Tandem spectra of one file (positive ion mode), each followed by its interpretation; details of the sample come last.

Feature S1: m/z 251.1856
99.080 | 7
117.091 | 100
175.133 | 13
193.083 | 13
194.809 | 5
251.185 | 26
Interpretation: Tentatively Tetrapropylene glycol, CC(O)COC(C)COC(C)COC(C)CO (C12H26O5, [M+H]+). Likely class: Organooxygen compounds. Retention time: 2.6 min.
Peak formulas, by exact mass: 99.080: C6H11O+ loss of C6H16O4 | 117.091: C6H13O2+ loss of C6H14O3 | 175.133: C9H19O3+ loss of C3H8O2 | 251.185: C12H27O5+ precursor
Ranked candidates for C12H26O5 [M+H]+: Tetrapropylene glycol, CC(O)COC(C)COC(C)COC(C)CO 55% | CC(O)COC(C)COCC(C)OCC(C)O 14% | CCCOCC(O)COC(C)COC(C)CO 3% | other 28%

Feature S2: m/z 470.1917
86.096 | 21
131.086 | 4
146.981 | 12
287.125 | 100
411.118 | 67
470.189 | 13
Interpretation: Precursor loses C3H9N to 411.118. Small ions: 86.096 C5H12N+. Formula: undetermined. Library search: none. Retention time: 2.7 min.

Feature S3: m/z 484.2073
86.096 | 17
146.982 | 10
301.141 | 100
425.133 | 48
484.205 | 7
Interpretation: Precursor loses C3H9N to 425.133. Small ions: 86.096 C5H12N+. Formula candidates: C21H36NNaO8P+ (100% of fragment height). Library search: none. Retention time: 2.9 min.

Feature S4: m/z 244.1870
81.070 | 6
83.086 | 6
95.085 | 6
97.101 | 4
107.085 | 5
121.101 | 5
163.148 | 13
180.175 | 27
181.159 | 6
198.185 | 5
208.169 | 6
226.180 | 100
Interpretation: Formula: undetermined. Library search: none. Retention time: 3.6 min.

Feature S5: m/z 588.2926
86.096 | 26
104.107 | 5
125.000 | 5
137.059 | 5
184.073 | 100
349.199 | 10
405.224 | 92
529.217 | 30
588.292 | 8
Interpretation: Best ion formula, uncertain: C28H47NO10P+. Retention time: 3.7 min.
Peak formulas, by exact mass: 86.096: C5H12N+ | 104.107: C5H14NO+ | 125.000: C2H6O4P+ | 137.059: C8H9O2+ | 405.224: C16H38O9P+ loss of C12H9NO | 529.217: C25H38O10P+ loss of C3H9N | 588.292: C28H47NO10P+ precursor

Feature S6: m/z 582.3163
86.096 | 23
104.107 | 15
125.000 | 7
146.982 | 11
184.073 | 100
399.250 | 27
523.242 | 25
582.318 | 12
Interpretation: Best ion formula, uncertain: C30H49NO8P+. Likely class: Glycerophospholipids. Retention time: 4.1 min.
Peak formulas, by exact mass: 86.096: C5H12N+ | 104.107: C5H14NO+ | 125.000: C2H6O4P+ | 399.250: C18H40O7P+ loss of C12H9NO | 582.318: C30H49NO8P+ precursor

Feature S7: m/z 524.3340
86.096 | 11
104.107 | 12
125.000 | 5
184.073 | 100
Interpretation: Likely formula C25H50NO8P ([M+H]+, ion C25H51NO8P+). Likely class: Glycerophospholipids. Retention time: 4.1 min.
Peak formulas, by exact mass: 86.096: C5H12N+ | 104.107: C5H14NO+ | 125.000: C2H6O4P+

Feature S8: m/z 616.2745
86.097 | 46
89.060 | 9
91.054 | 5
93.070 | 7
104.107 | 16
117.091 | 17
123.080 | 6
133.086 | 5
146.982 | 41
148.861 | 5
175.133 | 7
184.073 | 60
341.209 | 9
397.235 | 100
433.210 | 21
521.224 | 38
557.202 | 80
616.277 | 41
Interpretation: Precursor loses C3H9N to 557.202. Small ions: 133.086 C6H13O3+, 117.091 C6H13O2+, 104.107 C5H14NO+, 93.070 C7H9+, 89.060 C4H9O2+, 86.097 C5H12N+. Formula: undetermined. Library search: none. Retention time: 4.1 min.

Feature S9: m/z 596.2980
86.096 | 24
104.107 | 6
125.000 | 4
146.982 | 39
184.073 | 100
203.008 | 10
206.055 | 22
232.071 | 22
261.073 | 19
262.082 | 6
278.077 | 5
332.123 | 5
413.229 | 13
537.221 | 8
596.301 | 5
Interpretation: Best ion formula, uncertain: C28H48NNaO9P+. This ion alone may not settle the call. Retention time: 4.2 min.
Peak formulas, by exact mass: 86.096: C5H12N+ | 104.107: C5H14NO+ | 146.982: C2H5NaO4P+ | 203.008: C5H9NaO5P+ | 206.055: C5H14NNaO4P+ | 232.071: C7H16NNaO4P+ | 262.082: C8H18NNaO5P+ | 278.077: C8H18NNaO6P+ | 332.123: C12H24NNaO6P+ | 537.221: C25H39NaO9P+ loss of C3H9N | 596.301: C28H48NNaO9P+ precursor

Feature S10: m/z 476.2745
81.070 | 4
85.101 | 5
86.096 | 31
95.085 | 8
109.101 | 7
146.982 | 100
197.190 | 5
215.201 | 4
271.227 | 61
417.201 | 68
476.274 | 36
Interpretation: Likely the lipid LPC 13:0 (C21H44NO7P, [M+Na]+). Retention time: 4.2 min.
Peak formulas, by exact mass: 81.070: C6H9+ | 85.101: C6H13+ | 86.096: C5H12N+ | 95.085: C7H11+ | 109.101: C8H13+ | 146.982: C2H5NaO4P+ | 197.190: C13H25O+ | 215.201: C13H27O2+ | 271.227: C16H31O3+ | 417.201: C18H35NaO7P+ loss of C3H9N | 476.274: C21H44NNaO7P+ precursor

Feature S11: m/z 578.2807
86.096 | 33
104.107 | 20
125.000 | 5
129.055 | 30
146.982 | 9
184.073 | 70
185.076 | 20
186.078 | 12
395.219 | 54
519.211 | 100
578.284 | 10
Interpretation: Small ions: 129.055 C6H9O3+, 104.107 C5H14NO+, 86.096 C5H12N+. Formula: undetermined. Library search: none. Retention time: 4.2 min.

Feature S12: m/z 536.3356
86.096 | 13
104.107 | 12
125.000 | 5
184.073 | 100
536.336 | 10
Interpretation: Tentatively the lipid LPC 18:2;O (C26H50NO8P, [M+H]+). Retention time: 4.2 min.
Peak formulas, by exact mass: 86.096: C5H12N+ | 104.107: C5H14NO+ | 125.000: C2H6O4P+ | 536.336: C26H51NO8P+ precursor

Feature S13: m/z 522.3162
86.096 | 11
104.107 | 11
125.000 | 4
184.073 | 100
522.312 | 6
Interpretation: Formula candidates: C23H50NNaO8P+ (95% of fragment height). Top candidate: [M+Na]+ of C23H50NO8P. Under C23H50NNaO8P+: main product ions: 104.107 C5H14NO+, 86.096 C5H12N+. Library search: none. Retention time: 4.3 min.

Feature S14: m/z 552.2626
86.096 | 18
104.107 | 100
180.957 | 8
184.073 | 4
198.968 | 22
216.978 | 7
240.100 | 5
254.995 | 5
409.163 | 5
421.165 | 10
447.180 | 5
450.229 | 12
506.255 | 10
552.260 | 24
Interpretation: Small ions: 104.107 C5H14NO+, 86.096 C5H12N+. Formula: undetermined. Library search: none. Retention time: 4.3 min.

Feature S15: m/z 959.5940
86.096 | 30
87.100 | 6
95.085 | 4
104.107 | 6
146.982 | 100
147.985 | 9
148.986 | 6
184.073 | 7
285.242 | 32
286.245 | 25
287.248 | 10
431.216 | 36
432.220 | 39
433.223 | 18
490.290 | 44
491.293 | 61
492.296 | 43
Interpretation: Small ions: 104.107 C5H14NO+, 86.096 C5H12N+. Formula: undetermined. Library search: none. Retention time: 4.4 min.

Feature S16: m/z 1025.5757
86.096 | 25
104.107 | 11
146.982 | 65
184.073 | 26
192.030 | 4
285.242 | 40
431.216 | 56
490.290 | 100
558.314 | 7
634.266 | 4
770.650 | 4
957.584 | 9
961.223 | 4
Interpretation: Small ions: 104.107 C5H14NO+, 86.096 C5H12N+. Formula: undetermined. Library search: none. Retention time: 4.4 min.

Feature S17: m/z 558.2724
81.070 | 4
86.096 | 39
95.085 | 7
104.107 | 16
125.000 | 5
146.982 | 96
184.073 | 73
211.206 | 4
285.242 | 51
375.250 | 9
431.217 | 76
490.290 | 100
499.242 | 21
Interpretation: Small ions: 104.107 C5H14NO+, 95.085 C7H11+, 86.096 C5H12N+. Formula: undetermined. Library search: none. Retention time: 4.4 min.

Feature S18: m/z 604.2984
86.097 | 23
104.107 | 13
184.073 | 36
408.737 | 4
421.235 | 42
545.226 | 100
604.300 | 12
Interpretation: Precursor loses C3H9N to 545.226. Small ions: 104.107 C5H14NO+, 86.097 C5H12N+. Formula: undetermined. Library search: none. Retention time: 4.4 min.

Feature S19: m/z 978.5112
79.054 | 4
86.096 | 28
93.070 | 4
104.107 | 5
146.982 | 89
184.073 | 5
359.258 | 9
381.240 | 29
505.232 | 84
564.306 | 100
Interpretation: Small ions: 104.107 C5H14NO+, 86.096 C5H12N+. Formula: undetermined. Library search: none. Retention time: 4.5 min.

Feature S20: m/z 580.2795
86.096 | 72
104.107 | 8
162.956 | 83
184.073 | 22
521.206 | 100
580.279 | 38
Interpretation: Tentatively the lipid LPC 20:5 (C28H48NO7P, [M+K]+). Retention time: 4.5 min.
Peak formulas, by exact mass: 86.096: C5H12N+ | 104.107: C5H14NO+ | 162.956: C2H5KO4P+ | 521.206: C25H39KO7P+ loss of C3H9N | 580.279: C28H48KNO7P+ precursor

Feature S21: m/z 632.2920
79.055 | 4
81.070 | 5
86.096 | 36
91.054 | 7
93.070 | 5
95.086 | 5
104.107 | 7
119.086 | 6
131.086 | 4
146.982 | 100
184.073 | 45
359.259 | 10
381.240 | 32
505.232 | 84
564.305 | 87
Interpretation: Small ions: 119.086 C9H11+, 104.107 C5H14NO+, 91.054 C7H7+, 86.096 C5H12N+, 81.070 C6H9+. Formula: undetermined. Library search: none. Retention time: 4.5 min.

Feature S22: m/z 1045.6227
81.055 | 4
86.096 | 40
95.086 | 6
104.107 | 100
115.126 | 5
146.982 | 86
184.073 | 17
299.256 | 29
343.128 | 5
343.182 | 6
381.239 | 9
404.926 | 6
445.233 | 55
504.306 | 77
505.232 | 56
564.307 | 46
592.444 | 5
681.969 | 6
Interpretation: Small ions: 104.107 C5H14NO+, 95.086 C7H11+, 86.096 C5H12N+. Formula: undetermined. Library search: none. Retention time: 4.5 min.

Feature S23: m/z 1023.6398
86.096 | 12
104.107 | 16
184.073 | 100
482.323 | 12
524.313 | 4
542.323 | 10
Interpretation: Small ions: 104.107 C5H14NO+, 86.096 C5H12N+. Formula: undetermined. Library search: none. Retention time: 4.5 min.

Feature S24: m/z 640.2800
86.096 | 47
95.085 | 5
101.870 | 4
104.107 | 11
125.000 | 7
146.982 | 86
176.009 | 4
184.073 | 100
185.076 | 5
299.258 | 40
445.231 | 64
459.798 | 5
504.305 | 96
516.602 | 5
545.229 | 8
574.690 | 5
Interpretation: Small ions: 104.107 C5H14NO+, 86.096 C5H12N+. Formula: undetermined. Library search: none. Retention time: 4.6 min.

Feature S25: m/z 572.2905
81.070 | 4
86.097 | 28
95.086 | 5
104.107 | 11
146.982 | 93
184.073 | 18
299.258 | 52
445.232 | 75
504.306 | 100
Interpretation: Best ion formula, uncertain: C25H42N5O10+. The call may need more than this one scan. Retention time: 4.6 min.

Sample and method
Source: Tunicata
Instrument: 6545 Q-TOF LC/MS
Preparation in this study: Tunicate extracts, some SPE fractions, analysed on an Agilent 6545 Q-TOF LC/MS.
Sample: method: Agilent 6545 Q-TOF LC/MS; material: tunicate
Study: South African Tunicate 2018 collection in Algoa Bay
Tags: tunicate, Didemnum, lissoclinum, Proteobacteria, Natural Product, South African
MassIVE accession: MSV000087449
